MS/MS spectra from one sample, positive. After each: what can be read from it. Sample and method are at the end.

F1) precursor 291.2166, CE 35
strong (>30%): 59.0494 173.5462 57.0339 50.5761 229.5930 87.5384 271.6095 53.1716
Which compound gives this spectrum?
Ion formula probably C15H31O5+. A better scan would help confirm this. Some main peaks are unassigned, so the spectrum may be mixed. Retention time: 678 s.

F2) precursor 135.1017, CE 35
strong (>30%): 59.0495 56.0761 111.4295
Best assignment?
The ion is C6H15O3+. A better scan would help confirm this. Some main peaks are unassigned, so the spectrum may be mixed. Retention time: 681 s.

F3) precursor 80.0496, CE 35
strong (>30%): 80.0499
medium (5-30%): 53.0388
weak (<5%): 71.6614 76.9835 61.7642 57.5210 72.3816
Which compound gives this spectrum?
The ion is C5H6N+. A better scan would help confirm this. Retention time: 681 s.

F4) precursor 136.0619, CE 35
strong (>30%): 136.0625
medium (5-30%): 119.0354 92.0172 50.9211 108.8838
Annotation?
The ion is C5H6N5+. Retention time: 675 s.

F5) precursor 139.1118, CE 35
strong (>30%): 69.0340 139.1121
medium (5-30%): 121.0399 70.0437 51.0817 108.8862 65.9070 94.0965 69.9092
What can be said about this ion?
[M+H]+ of C9H14O; best candidate, uncertain: Isophorone, CC1=CC(=O)CC(C)(C)C1. Retention time: 675 s.

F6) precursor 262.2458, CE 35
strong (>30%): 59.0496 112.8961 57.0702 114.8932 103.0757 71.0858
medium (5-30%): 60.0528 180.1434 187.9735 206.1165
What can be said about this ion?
The ion is C15H33O3+. What was isolated is the M+1 isotope of that ion. Retention time: 686 s.

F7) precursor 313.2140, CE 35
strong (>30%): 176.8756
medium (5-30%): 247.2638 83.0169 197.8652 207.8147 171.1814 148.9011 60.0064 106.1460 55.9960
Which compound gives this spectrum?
The ion is C16H34KO3+. Another ion of the same compound would help confirm this. Some main peaks are unassigned, so the spectrum may be mixed. Retention time: 677 s.

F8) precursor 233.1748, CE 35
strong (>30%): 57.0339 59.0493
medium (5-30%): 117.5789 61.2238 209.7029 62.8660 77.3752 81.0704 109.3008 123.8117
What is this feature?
The ion is C12H25O4+. (p = 0.98). Retention time: 679 s.
Possible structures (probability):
- C=CCOCC(C)OCC(C)OCC(C)O as [M+H]+, p=0.05
- Tetrapropylene glycol, CC(O)COC(C)COC(C)COC(C)CO as [M+H-H2O]+, p=0.05
- other, p=0.90
Assigned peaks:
- 81.0704: C6H9+ (loss of C6H16O4)
- 59.0493: C3H7O+ (loss of C9H18O3)
- 57.0339: C3H5O+ (loss of C9H20O3)

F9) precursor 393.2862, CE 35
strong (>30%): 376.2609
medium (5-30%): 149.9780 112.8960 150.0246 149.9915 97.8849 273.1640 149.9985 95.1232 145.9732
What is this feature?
[M+NH4]+ of C21H33N3O3; best candidate, uncertain: CC(C)(C)C(=O)Nc1cc(NC(=O)C(C)(C)C)cc(NC(=O)C(C)(C)C)c1. Likely class: Benzene and substituted derivatives. A better scan would help confirm this. (p = 0.55). Retention time: 687 s.
Possible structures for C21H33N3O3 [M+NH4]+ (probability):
- CC(C)(C)C(=O)Nc1cc(NC(=O)C(C)(C)C)cc(NC(=O)C(C)(C)C)c1, p=0.55
- other, p=0.45
Assigned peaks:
- 376.2609: C21H34N3O3+ (loss of NH3)

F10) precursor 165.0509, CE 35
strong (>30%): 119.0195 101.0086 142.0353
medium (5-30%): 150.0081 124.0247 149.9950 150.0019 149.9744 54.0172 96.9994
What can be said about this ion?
Reads as magnesium adduct ion (MgC6H9N2O2+). (p = 0.73). Retention time: 680 s.

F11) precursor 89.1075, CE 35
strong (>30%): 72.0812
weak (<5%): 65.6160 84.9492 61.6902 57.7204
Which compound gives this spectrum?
Likely Putrescine, NCCCCN (C4H12N2, [M+H]+). Likely class: Organonitrogen compounds. A better scan would help confirm this. (p = 0.85). Retention time: 683 s.
Possible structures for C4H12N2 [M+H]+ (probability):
- Putrescine, NCCCCN, p=0.85
- other, p=0.15
Assigned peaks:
- 72.0812: C4H10N+ (loss of NH3)

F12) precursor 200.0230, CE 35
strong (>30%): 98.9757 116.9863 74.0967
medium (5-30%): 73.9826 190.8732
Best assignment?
Reads as inorganic or metal-containing ion. (p = 0.65). Retention time: 672 s.

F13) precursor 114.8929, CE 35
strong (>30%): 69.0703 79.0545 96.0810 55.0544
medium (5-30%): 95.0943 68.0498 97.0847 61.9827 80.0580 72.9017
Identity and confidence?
Unknown. The spectrum may be mixed. Retention time: 680 s.

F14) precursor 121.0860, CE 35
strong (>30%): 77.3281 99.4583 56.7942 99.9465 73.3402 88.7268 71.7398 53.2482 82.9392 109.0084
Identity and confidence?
Ion formula probably C5H13O3+. Some main peaks are unassigned, so the spectrum may be mixed. Retention time: 687 s.

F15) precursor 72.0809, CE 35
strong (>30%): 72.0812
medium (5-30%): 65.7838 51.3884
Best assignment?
The ion is C4H10N+. May be an in-source fragment. Retention time: 679 s.

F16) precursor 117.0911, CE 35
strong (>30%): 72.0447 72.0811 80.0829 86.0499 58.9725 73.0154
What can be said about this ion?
C6H13O2+; most likely C6H12O2 as [M+H]+. No structure assigned. Some main peaks are unassigned, so the spectrum may be mixed. Retention time: 681 s.

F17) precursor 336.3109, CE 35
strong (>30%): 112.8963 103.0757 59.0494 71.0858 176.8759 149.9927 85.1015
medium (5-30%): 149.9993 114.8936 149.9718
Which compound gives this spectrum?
Ion formula probably C18H42NO4+. Some main peaks are unassigned, so the spectrum may be mixed. Retention time: 675 s.

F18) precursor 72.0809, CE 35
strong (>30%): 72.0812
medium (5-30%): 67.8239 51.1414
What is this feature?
The ion is C4H10N+. May be an in-source fragment. Retention time: 685 s.

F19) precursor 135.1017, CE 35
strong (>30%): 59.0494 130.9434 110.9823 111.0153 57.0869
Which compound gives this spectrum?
C6H15O3+; most likely C6H14O3 as [M+H]+. No structure assigned. Some main peaks are unassigned, so the spectrum may be mixed. Retention time: 686 s.

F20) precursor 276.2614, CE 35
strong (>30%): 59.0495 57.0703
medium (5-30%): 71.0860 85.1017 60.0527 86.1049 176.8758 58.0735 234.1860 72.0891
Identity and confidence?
C16H35O3+; most likely C16H34O3 as [M+H]+. No structure assigned. What was isolated is the M+1 isotope of that ion. (p = 0.92). Retention time: 674 s.

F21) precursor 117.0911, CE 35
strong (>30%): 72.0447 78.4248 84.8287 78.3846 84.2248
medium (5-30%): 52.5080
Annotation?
The ion is C6H13O2+. A better scan would help confirm this. Some main peaks are unassigned, so the spectrum may be mixed. Retention time: 676 s.

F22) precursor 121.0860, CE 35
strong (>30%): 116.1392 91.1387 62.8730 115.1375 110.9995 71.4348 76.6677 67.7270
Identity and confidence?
Ion formula probably C5H13O3+. Some main peaks are unassigned, so the spectrum may be mixed. Retention time: 676 s.

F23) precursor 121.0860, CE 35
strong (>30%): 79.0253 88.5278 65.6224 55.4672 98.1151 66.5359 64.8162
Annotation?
Ion formula probably C5H13O3+. A better scan would help confirm this. Some main peaks are unassigned, so the spectrum may be mixed. Retention time: 681 s.

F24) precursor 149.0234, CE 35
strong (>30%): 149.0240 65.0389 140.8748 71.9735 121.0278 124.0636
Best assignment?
The ion is C8H5O3+. Retention time: 684 s.

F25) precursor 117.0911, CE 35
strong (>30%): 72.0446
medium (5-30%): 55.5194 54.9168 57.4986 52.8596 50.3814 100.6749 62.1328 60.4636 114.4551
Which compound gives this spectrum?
The ion is C6H13O2+. A better scan would help confirm this. Some main peaks are unassigned, so the spectrum may be mixed. Retention time: 687 s.

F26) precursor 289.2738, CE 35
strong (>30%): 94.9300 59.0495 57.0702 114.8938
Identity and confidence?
Ion formula probably C17H37O3+. (p = 0.68). Retention time: 685 s.
Possible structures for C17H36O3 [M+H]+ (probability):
- CCCCCCCCCCCOCC(C)OCC(C)O (in silico), p=0.08
- 1-[2-(2-methoxyethoxy)ethoxy]dodecane, CCCCCCCCCCCCOCCOCCOC, p=0.06
- 3-(2-dodecoxyethoxy)propan-1-ol, CCCCCCCCCCCCOCCOCCCO, p=0.05
- CCCCCCCCCCCCOCCOCC(C)O (in silico), p=0.04
- other, p=0.77
Assigned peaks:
- 59.0495: C3H7O+
- 57.0702: C4H9+

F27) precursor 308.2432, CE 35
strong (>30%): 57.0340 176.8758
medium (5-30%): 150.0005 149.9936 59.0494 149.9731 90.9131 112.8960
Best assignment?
The ion is C15H34NO5+. Another ion of the same compound would help confirm this. Some main peaks are unassigned, so the spectrum may be mixed. Retention time: 682 s.

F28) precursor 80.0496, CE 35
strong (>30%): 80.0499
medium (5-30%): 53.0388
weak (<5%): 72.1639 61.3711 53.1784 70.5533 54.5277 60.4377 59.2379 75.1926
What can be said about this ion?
The ion is C5H6N+. A better scan would help confirm this. Retention time: 676 s.

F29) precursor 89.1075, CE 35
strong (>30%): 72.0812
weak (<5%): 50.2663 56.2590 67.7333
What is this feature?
C4H13N2+; most likely C4H12N2 as [M+H]+. No structure assigned. Likely class: Organonitrogen compounds. A better scan would help confirm this. (p = 0.82). Retention time: 672 s.
Possible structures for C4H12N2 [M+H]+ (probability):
- Putrescine, NCCCCN, p=0.30
- 1,1-Dimethylethylenediamine, CN(C)CCN, p=0.05
- N-Ethylethylenediamine, CCNCCN, p=0.04
- other, p=0.61
Assigned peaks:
- 72.0812: C4H10N+ (loss of NH3)

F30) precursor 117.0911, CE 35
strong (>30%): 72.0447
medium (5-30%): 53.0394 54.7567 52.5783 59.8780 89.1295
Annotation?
The ion is C6H13O2+. A better scan would help confirm this. Some main peaks are unassigned, so the spectrum may be mixed. Retention time: 671 s.

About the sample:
Source: Vibrio cholerae
Acquired on: Thermo Fusion Orbitrap
Method: hilic pos
Strain: N16961 background
Material: bacterial cells
Sample: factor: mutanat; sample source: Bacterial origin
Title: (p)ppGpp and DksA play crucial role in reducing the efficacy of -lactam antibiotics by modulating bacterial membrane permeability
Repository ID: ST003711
